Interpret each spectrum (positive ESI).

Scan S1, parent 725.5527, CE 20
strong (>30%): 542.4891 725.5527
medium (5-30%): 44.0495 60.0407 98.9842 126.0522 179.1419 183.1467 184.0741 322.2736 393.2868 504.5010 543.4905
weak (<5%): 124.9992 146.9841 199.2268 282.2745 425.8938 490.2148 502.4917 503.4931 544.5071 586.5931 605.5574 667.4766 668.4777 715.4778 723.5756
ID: Best ion formula, uncertain: C41H78N2O6P+. A better scan would help confirm this. Elutes at 890 s.

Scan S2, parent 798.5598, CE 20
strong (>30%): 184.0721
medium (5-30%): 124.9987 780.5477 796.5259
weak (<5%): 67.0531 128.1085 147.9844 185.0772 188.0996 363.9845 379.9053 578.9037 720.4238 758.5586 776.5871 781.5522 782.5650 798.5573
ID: Precursor loses H2O to 780.5477. Assigned ions: 780.5477 C44H79NO8P+, 184.0721 C5H15NO4P+. Likely formula C44H80NO9P ([M+H]+, ion C44H81NO9P+). Elutes at 903 s.

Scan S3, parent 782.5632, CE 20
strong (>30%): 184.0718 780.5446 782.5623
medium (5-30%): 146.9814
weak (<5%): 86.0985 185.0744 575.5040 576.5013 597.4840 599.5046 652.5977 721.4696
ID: Best ion formula, uncertain: C44H81NO8P+. Likely class: Glycerophospholipids. Elutes at 945 s.

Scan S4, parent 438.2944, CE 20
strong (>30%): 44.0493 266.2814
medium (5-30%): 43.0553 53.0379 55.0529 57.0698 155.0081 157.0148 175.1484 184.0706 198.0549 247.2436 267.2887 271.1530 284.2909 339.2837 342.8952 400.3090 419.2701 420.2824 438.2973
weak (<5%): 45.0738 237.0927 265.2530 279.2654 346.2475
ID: Low-mass fragments fit 57.0698 C4H9+, 53.0379 C4H5+, 44.0493 C2H6N+. Elutes at 897 s.

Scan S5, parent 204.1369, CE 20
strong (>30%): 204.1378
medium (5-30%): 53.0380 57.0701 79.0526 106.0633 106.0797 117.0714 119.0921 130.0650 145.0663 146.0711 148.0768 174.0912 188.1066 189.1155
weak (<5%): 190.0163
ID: Composition C13H18NO+; not identified further. A better scan would help confirm this. Elutes at 898 s.

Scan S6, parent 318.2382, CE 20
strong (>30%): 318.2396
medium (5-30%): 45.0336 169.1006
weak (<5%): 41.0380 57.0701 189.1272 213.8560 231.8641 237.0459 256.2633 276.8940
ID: Low-mass fragments fit 57.0701 C4H9+, 45.0336 C2H5O+, 41.0380 C3H5+. Elutes at 896 s.

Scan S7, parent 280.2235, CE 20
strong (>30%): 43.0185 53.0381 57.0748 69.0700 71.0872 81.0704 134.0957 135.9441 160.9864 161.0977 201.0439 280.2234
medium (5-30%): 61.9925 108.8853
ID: Best ion formula, uncertain: C15H31NNaO2+. Another ion of the same compound would help confirm this. Elutes at 909 s.

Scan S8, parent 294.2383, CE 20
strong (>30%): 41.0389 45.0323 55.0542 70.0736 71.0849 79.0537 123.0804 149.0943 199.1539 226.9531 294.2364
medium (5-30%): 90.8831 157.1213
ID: Low-mass fragments fit 71.0849 C5H11+, 55.0542 C4H7+, 41.0389 C3H5+. Elutes at 933 s.

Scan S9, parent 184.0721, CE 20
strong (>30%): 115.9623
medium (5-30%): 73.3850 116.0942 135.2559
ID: Best ion formula, uncertain: C5H15NO4P+. May be an in-source fragment. Much of the strong signal is not assigned to this ion. Elutes at 908 s.

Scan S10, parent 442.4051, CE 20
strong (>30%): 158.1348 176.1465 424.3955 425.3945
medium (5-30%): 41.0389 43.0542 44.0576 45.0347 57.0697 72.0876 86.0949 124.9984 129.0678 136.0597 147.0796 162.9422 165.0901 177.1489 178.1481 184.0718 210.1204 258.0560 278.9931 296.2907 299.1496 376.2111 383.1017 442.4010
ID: Precursor loses H2O to 424.3955. Low-mass fragments fit 57.0697 C4H9+, 43.0542 C3H7+, 41.0389 C3H5+. Elutes at 902 s.

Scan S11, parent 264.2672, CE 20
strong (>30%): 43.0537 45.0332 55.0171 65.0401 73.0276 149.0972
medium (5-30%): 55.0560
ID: Low-mass fragments fit 55.0171 C3H3O+, 45.0332 C2H5O+, 43.0537 C3H7+. Elutes at 925 s.

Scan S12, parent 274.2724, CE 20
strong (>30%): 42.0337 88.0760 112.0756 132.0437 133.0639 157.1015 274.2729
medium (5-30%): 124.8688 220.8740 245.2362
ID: Best ion formula, uncertain: C16H36NO2+. Elutes at 913 s.

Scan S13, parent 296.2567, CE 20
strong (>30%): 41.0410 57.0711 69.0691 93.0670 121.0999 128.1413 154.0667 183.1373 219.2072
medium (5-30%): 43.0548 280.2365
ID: Main product ions: 183.1373 C11H19O2+, 121.0999 C9H13+, 69.0691 C5H9+. Best ion formula, uncertain: C18H34NO2+. Elutes at 897 s.

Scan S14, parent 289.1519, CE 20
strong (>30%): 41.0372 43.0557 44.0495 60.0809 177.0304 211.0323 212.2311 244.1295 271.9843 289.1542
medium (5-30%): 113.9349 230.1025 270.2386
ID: Low-mass fragments fit 60.0809 C3H10N+, 44.0495 C2H6N+. Elutes at 895 s.

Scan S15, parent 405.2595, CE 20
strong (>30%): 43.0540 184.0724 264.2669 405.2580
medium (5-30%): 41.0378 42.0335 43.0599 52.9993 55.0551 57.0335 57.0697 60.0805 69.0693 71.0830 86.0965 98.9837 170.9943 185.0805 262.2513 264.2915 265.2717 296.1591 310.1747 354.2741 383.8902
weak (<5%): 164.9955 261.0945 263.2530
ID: Low-mass fragments fit 86.0965 C5H12N+, 57.0697 C4H9+, 43.0540 C3H7+. Elutes at 926 s.

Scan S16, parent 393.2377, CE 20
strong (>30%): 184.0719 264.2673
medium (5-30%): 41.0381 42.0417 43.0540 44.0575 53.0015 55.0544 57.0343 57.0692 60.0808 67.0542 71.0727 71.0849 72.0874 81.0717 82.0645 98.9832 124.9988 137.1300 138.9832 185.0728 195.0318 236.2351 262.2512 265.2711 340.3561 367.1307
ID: Low-mass fragments fit 60.0808 C3H10N+, 57.0692 C4H9+, 43.0540 C3H7+. The spectrum may be mixed. Elutes at 904 s.

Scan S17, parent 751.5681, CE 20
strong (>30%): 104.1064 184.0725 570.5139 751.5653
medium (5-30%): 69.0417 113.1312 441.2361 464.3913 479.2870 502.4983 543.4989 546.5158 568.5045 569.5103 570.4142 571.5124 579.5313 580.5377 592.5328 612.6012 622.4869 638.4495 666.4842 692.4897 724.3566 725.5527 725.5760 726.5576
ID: Best ion formula, uncertain: C41H81N2NaO6P+. A better scan would help confirm this. Elutes at 931 s.

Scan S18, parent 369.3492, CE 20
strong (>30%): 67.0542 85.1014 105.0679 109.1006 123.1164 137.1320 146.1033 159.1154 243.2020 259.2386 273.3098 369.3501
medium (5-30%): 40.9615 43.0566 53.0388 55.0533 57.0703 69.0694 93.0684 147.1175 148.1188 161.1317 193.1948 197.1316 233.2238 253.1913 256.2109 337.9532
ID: Best ion formula, uncertain: C27H45+. A better scan would help confirm this. Elutes at 897 s.

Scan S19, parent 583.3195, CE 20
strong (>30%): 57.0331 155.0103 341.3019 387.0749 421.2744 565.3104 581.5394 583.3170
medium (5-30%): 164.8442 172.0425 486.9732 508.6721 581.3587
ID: Precursor loses H2O to 565.3104. Low-mass fragments fit 57.0331 C3H5O+. Elutes at 891 s.

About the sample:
Source: Homo sapiens
MS platform: Bruker TIMS tof MS
Preparation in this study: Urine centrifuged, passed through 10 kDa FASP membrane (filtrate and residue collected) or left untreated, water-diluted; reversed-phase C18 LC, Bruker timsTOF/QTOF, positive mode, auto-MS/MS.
Material: urine
Extract: FASP residue (concentrate)
Sample: chromatography: Reversed phase; Bruker Intensity Solo 1.8 C18-2 (2.1 × 100 mm 1.8 μm 90 Å)
Study: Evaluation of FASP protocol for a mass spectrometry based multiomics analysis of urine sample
